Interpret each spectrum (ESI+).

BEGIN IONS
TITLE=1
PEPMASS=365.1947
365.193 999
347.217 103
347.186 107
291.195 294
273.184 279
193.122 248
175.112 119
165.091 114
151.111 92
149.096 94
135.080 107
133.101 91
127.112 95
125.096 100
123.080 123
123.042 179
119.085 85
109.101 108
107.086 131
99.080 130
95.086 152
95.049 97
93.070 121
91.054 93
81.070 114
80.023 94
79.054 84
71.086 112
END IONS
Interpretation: Ion formula probably C18H30NaO6+. (p = 0.72). Elutes at 4.5 min.
Peak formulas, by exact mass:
  365.193 C18H30NaO6+ (precursor)
  291.195 C18H27O3+ (H3NaO3 lost)
  273.184 C18H25O2+ (H5NaO4 lost)
  193.122 C12H17O2+
  175.112 C12H15O+
  165.091 C10H13O2+
  151.111 C10H15O+
  149.096 C10H13O+
  135.080 C9H11O+
  133.101 C10H13+
  127.112 C8H15O+
  125.096 C8H13O+
  123.080 C8H11O+
  123.042 C5H8NaO2+
  119.085 C9H11+
  109.101 C8H13+
  107.086 C8H11+
  99.080 C6H11O+
  95.086 C7H11+
  95.049 C6H7O+
  93.070 C7H9+
  91.054 C7H7+
  81.070 C6H9+
  79.054 C6H7+
  71.086 C5H11+

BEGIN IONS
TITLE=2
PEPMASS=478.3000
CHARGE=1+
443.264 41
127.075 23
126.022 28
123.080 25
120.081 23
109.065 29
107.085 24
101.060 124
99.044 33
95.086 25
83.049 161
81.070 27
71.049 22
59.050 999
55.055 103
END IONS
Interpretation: Ion formula probably C23H44NO9+. (p = 0.52). Elutes at 4.5 min.
Peak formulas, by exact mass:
  443.264 C23H39O8+ (H2O + NH3 lost)
  101.060 C5H9O2+
  83.049 C5H7O+
  59.050 C3H7O+
  55.055 C4H7+

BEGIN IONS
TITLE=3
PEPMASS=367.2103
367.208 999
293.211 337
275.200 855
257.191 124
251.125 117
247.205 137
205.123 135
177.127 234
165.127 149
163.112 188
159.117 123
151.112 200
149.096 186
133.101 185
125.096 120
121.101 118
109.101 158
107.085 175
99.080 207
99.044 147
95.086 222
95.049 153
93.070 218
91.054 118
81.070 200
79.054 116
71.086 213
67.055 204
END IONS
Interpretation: Ion C18H32NaO6+, likely [M+Na]+ of C18H32O6; structure open. (p = 0.75). Elutes at 4.5 min.
Peak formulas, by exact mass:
  367.208 C18H32NaO6+ (precursor)
  293.211 C18H29O3+ (H3NaO3 lost)
  275.200 C18H27O2+ (H5NaO4 lost)
  251.125 C12H20NaO4+
  247.205 C17H27O+
  177.127 C12H17O+
  165.127 C11H17O+
  163.112 C11H15O+
  159.117 C12H15+
  151.112 C10H15O+
  149.096 C10H13O+
  133.101 C10H13+
  125.096 C8H13O+
  109.101 C8H13+
  107.085 C8H11+
  99.080 C6H11O+
  99.044 C5H7O2+
  95.086 C7H11+
  95.049 C6H7O+
  93.070 C7H9+
  91.054 C7H7+
  81.070 C6H9+
  79.054 C6H7+
  71.086 C5H11+
  67.055 C5H7+

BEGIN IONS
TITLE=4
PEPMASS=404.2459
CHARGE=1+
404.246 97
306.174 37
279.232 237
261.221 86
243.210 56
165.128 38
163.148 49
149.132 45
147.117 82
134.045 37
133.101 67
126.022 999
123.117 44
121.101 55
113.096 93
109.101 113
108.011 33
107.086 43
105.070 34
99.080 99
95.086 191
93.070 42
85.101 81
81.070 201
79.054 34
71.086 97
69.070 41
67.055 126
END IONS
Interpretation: Ion C20H38NO5S+, likely [M+H]+ of C20H37NO5S; structure open. (p = 0.85). Elutes at 4.4 min.
Peak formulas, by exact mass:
  404.246 C20H38NO5S+ (precursor)
  279.232 C18H31O2+
  261.221 C18H29O+
  243.210 C18H27+
  163.148 C12H19+
  149.132 C11H17+
  147.117 C11H15+
  133.101 C10H13+
  126.022 C2H8NO3S+
  123.117 C9H15+
  113.096 C7H13O+
  109.101 C8H13+
  107.086 C8H11+
  99.080 C6H11O+
  95.086 C7H11+
  93.070 C7H9+
  85.101 C6H13+
  81.070 C6H9+
  71.086 C5H11+
  69.070 C5H9+
  67.055 C5H7+

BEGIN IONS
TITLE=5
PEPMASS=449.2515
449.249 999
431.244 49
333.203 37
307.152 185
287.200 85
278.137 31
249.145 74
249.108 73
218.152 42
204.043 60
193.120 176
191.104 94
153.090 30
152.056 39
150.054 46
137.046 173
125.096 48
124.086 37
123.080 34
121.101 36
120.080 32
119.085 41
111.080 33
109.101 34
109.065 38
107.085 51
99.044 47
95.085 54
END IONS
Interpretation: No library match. Formula: undetermined. Fragments with one fitting formula: 137.046 C5H5N4O+, 125.096 C8H13O+, 124.086 C6H10N3+, 123.080 C8H11O+, 120.080 C8H10N+, 119.085 C9H11+, 111.080 C7H11O+, 109.101 C8H13+, 109.065 C7H9O+, 107.085 C8H11+, 99.044 C5H7O2+, 95.085 C7H11+. Elutes at 4.7 min.

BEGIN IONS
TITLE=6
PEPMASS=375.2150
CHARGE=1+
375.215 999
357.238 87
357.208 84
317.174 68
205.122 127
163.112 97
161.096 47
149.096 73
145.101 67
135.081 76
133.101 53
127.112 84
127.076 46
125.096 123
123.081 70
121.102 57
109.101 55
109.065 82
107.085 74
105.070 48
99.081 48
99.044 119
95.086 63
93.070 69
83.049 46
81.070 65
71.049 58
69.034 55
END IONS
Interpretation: Ion formula probably C20H32NaO5+. (p = 0.72). Elutes at 4.5 min.
Peak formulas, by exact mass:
  375.215 C20H32NaO5+ (precursor)
  205.122 C13H17O2+
  163.112 C11H15O+
  161.096 C11H13O+
  149.096 C10H13O+
  145.101 C11H13+
  135.081 C9H11O+
  133.101 C10H13+
  127.112 C8H15O+
  127.076 C7H11O2+
  125.096 C8H13O+
  123.081 C8H11O+
  109.101 C8H13+
  109.065 C7H9O+
  107.085 C8H11+
  105.070 C8H9+
  99.081 C6H11O+
  99.044 C5H7O2+
  95.086 C7H11+
  93.070 C7H9+
  83.049 C5H7O+
  81.070 C6H9+
  71.049 C4H7O+
  69.034 C4H5O+

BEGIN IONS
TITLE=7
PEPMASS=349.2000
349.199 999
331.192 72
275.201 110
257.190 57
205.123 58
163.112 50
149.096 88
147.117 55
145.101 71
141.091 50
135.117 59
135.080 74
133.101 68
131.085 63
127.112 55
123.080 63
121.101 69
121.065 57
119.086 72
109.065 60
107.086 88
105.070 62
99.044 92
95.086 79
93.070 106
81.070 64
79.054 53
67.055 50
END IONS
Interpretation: Ion C20H29O5+, likely [M+H]+ of C20H28O5; structure open. This scan alone may not settle the call. (p = 0.72). Elutes at 4.5 min.
Peak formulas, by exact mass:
  349.199 C20H29O5+ (precursor)
  257.190 C18H25O+ (C2H4O4 lost)
  205.123 C13H17O2+
  163.112 C11H15O+
  149.096 C10H13O+
  147.117 C11H15+
  145.101 C11H13+
  141.091 C8H13O2+
  135.117 C10H15+
  135.080 C9H11O+
  133.101 C10H13+
  131.085 C10H11+
  127.112 C8H15O+
  123.080 C8H11O+
  121.065 C8H9O+
  119.086 C9H11+
  109.065 C7H9O+
  107.086 C8H11+
  105.070 C8H9+
  99.044 C5H7O2+
  95.086 C7H11+
  93.070 C7H9+
  81.070 C6H9+
  79.054 C6H7+
  67.055 C5H7+

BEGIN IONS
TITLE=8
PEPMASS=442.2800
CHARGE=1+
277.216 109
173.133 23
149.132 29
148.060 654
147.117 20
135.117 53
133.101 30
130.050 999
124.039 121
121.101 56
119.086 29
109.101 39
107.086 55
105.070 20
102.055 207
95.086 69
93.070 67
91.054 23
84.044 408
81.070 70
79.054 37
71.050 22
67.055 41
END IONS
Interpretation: Ion C23H40NO7+, likely [M+H]+ of C23H39NO7; structure open. (p = 0.75). Elutes at 4.5 min.
Peak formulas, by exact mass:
  277.216 C18H29O2+
  148.060 C5H10NO4+
  135.117 C10H15+
  130.050 C5H8NO3+
  124.039 C6H6NO2+
  107.086 C8H11+
  102.055 C4H8NO2+
  95.086 C7H11+
  93.070 C7H9+
  84.044 C4H6NO+
  81.070 C6H9+
  67.055 C5H7+

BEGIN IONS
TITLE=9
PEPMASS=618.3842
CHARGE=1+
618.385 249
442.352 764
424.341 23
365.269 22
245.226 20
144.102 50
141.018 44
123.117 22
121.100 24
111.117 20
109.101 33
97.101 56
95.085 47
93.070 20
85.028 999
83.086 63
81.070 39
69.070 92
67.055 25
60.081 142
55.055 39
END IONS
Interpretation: Ion C31H56NO11+, likely [M+H]+ of C31H55NO11; structure open. Likely class: Fatty Acyls. (p = 0.85). Elutes at 4.7 min.
Peak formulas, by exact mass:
  618.385 C31H56NO11+ (precursor)
  442.352 C25H48NO5+
  144.102 C7H14NO2+
  141.018 C6H5O4+
  97.101 C7H13+
  95.085 C7H11+
  85.028 C4H5O2+
  83.086 C6H11+
  69.070 C5H9+
  60.081 C3H10N+

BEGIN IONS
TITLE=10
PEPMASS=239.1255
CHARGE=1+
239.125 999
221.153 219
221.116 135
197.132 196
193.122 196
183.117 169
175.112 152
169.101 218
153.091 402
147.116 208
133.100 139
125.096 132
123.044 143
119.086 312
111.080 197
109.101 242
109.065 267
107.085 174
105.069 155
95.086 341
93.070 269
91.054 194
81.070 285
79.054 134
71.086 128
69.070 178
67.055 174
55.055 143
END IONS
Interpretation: Ion formula probably C11H20NaO4+. This scan alone may not settle the call. (p = 0.74). Elutes at 4.6 min.
Peak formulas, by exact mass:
  239.125 C11H20NaO4+ (precursor)
  153.091 C9H13O2+ (C2H7NaO2 lost)
  147.116 C11H15+ (H5NaO4 lost)
  133.100 C10H13+
  125.096 C8H13O+
  123.044 C7H7O2+
  119.086 C9H11+
  111.080 C7H11O+
  109.101 C8H13+
  109.065 C7H9O+
  107.085 C8H11+
  105.069 C8H9+
  95.086 C7H11+
  93.070 C7H9+
  91.054 C7H7+
  81.070 C6H9+
  79.054 C6H7+
  71.086 C5H11+
  69.070 C5H9+
  67.055 C5H7+
  55.055 C4H7+

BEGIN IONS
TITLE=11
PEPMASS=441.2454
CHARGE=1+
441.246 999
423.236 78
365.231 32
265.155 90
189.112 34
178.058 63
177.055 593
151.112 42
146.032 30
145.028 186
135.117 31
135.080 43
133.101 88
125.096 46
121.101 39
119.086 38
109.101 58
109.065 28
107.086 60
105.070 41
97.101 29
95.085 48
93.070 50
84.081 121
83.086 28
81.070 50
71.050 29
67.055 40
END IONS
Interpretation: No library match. Formula: undetermined. Mass differences fit H2O to 423.236. Fragments with one fitting formula: 151.112 C10H15O+, 135.117 C10H15+, 135.080 C9H11O+, 133.101 C10H13+, 125.096 C8H13O+, 119.086 C9H11+, 109.101 C8H13+, 107.086 C8H11+, 105.070 C8H9+, 95.085 C7H11+, 93.070 C7H9+, 84.081 C5H10N+, 81.070 C6H9+, 67.055 C5H7+. Elutes at 4.5 min.

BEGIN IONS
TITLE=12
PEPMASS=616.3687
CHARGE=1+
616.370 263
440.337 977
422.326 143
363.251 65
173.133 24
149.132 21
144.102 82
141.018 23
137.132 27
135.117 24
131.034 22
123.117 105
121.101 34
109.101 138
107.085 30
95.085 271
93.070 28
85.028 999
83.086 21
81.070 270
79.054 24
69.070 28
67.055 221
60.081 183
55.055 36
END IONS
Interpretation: Ion C31H54NO11+, likely [M+H]+ of C31H53NO11; structure open. Likely class: Fatty Acyls. (p = 0.87). Elutes at 4.5 min.
Peak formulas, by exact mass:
  616.370 C31H54NO11+ (precursor)
  440.337 C25H46NO5+
  422.326 C25H44NO4+
  144.102 C7H14NO2+
  123.117 C9H15+
  109.101 C8H13+
  95.085 C7H11+
  85.028 C4H5O2+
  81.070 C6H9+
  67.055 C5H7+
  60.081 C3H10N+

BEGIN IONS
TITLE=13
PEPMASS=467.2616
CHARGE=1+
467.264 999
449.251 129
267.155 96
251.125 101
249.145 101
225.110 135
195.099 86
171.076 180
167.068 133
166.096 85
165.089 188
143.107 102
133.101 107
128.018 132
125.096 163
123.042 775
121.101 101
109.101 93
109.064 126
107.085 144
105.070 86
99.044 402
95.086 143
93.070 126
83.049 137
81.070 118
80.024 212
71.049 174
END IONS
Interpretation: Ion formula probably C23H40NaO8+. Another ion of the same compound would help confirm this. (p = 0.58). Elutes at 4.7 min.
Peak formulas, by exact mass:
  467.264 C23H40NaO8+ (precursor)
  449.251 C23H38NaO7+ (H2O lost)
  251.125 C12H20NaO4+
  249.145 C13H22NaO3+
  225.110 C10H18NaO4+
  195.099 C9H16NaO3+
  167.068 C7H12NaO3+
  165.089 C8H14NaO2+
  143.107 C8H15O2+
  133.101 C10H13+
  125.096 C8H13O+
  123.042 C5H8NaO2+
  109.101 C8H13+
  109.064 C7H9O+
  107.085 C8H11+
  105.070 C8H9+
  99.044 C5H7O2+
  95.086 C7H11+
  93.070 C7H9+
  83.049 C5H7O+
  81.070 C6H9+
  71.049 C4H7O+

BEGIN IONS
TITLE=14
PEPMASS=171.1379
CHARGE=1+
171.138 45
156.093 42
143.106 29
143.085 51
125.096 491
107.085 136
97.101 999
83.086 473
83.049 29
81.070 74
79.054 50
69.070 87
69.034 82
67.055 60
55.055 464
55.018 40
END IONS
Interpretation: A weak lead: FA 8:1 ethyl ester, C10H18O2, [M+H]+. (p = 0.68). Elutes at 4.6 min.
Peak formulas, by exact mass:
  171.138 C10H19O2+ (precursor)
  125.096 C8H13O+ (C2H6O lost)
  107.085 C8H11+ (C2H8O2 lost)
  97.101 C7H13+ (C3H6O2 lost)
  83.086 C6H11+ (C4H8O2 lost)
  81.070 C6H9+ (C4H10O2 lost)
  79.054 C6H7+ (C4H12O2 lost)
  69.070 C5H9+
  69.034 C4H5O+
  67.055 C5H7+
  55.055 C4H7+

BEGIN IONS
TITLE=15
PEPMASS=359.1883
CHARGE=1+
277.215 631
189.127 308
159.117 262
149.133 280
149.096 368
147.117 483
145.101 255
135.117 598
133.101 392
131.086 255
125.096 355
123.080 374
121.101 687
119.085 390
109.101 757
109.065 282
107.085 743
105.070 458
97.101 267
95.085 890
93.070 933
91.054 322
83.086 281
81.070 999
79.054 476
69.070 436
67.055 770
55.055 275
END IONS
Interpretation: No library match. Ranked ion formulas (unconfirmed): C18H31O5S+ (100% of fragment height); C21H28ClN2O+ (95% of fragment height). Fragments with one fitting formula: 159.117 C12H15+, 149.133 C11H17+, 149.096 C10H13O+, 147.117 C11H15+, 145.101 C11H13+, 135.117 C10H15+, 133.101 C10H13+, 131.086 C10H11+, 125.096 C8H13O+, 123.080 C8H11O+, 119.085 C9H11+, 109.101 C8H13+, 109.065 C7H9O+, 107.085 C8H11+, 105.070 C8H9+, 97.101 C7H13+, 95.085 C7H11+, 93.070 C7H9+, 91.054 C7H7+, 83.086 C6H11+, 81.070 C6H9+, 79.054 C6H7+, 69.070 C5H9+, 67.055 C5H7+. Elutes at 4.5 min.

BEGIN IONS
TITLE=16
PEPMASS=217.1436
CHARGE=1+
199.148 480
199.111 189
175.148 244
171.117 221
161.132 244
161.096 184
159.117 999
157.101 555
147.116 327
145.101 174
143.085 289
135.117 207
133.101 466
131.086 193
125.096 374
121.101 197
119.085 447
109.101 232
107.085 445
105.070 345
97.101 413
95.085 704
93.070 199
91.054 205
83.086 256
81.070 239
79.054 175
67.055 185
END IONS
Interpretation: Ion C11H21O4+, likely [M+H]+ of C11H20O4; structure open. (p = 0.91). Elutes at 4.6 min.
Peak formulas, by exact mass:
  145.101 C11H13+ (H8O4 lost)
  135.117 C10H15+ (CH6O4 lost)
  133.101 C10H13+ (CH8O4 lost)
  131.086 C10H11+ (CH10O4 lost)
  125.096 C8H13O+ (C3H8O3 lost)
  119.085 C9H11+ (C2H10O4 lost)
  109.101 C8H13+
  107.085 C8H11+
  105.070 C8H9+
  97.101 C7H13+
  95.085 C7H11+
  93.070 C7H9+
  91.054 C7H7+
  83.086 C6H11+
  81.070 C6H9+
  79.054 C6H7+
  67.055 C5H7+

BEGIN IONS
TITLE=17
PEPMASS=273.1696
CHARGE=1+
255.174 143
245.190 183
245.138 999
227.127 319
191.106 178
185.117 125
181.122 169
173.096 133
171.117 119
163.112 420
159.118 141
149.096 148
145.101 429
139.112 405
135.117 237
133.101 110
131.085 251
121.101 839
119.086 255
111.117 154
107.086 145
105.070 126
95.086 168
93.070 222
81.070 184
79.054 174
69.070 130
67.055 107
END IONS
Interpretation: Ion C14H25O5+, likely [M+H]+ of C14H24O5; structure open. (p = 0.86). Elutes at 4.6 min.
Peak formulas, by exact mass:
  245.138 C12H21O5+ (C2H4 lost)
  227.127 C12H19O4+ (C2H6O lost)
  191.106 C12H15O2+ (C2H10O3 lost)
  185.117 C10H17O3+ (C4H8O2 lost)
  181.122 C11H17O2+ (C3H8O3 lost)
  173.096 C12H13O+
  171.117 C13H15+
  163.112 C11H15O+
  159.118 C12H15+
  149.096 C10H13O+
  145.101 C11H13+
  139.112 C9H15O+
  135.117 C10H15+
  133.101 C10H13+
  131.085 C10H11+
  119.086 C9H11+
  111.117 C8H15+
  107.086 C8H11+
  105.070 C8H9+
  95.086 C7H11+
  93.070 C7H9+
  81.070 C6H9+
  79.054 C6H7+
  69.070 C5H9+
  67.055 C5H7+

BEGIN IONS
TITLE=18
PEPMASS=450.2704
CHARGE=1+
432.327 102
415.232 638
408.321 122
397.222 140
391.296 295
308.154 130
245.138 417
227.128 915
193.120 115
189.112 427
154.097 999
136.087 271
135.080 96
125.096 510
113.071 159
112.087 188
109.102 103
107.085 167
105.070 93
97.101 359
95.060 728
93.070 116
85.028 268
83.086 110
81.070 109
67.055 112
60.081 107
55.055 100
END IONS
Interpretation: Ion formula C21H40NO9+; adduct and structure open. Likely class: Glycerolipids. This scan alone may not settle the call. (p = 0.94). Elutes at 4.7 min.
Peak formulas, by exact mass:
  415.232 C21H35O8+ (H2O + NH3 lost)
  397.222 C21H33O7+ (2 H2O + NH3 lost)
  245.138 C12H21O5+
  227.128 C12H19O4+
  189.112 C9H17O4+
  135.080 C9H11O+
  125.096 C8H13O+
  109.102 C8H13+
  107.085 C8H11+
  105.070 C8H9+
  97.101 C7H13+
  93.070 C7H9+
  85.028 C4H5O2+
  83.086 C6H11+
  81.070 C6H9+
  67.055 C5H7+
  55.055 C4H7+

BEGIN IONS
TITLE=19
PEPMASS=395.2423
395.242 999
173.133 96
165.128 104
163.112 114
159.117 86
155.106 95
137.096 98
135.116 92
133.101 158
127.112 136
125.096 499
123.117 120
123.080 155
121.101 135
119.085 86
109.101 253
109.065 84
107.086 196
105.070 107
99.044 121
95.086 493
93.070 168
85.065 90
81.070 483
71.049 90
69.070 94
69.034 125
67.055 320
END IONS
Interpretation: Ion formula C22H35O6+; adduct and structure open. This scan alone may not settle the call. (p = 0.97). Elutes at 4.7 min.
Peak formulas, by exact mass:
  395.242 C22H35O6+ (precursor)
  173.133 C13H17+
  165.128 C11H17O+
  163.112 C11H15O+
  159.117 C12H15+
  155.106 C9H15O2+
  137.096 C9H13O+
  135.116 C10H15+
  133.101 C10H13+
  127.112 C8H15O+
  125.096 C8H13O+
  123.117 C9H15+
  123.080 C8H11O+
  119.085 C9H11+
  109.101 C8H13+
  109.065 C7H9O+
  107.086 C8H11+
  105.070 C8H9+
  99.044 C5H7O2+
  95.086 C7H11+
  93.070 C7H9+
  85.065 C5H9O+
  81.070 C6H9+
  71.049 C4H7O+
  69.070 C5H9+
  69.034 C4H5O+
  67.055 C5H7+

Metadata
Source given for the study: environmental samples
Acquired on: Q Exactive
Method: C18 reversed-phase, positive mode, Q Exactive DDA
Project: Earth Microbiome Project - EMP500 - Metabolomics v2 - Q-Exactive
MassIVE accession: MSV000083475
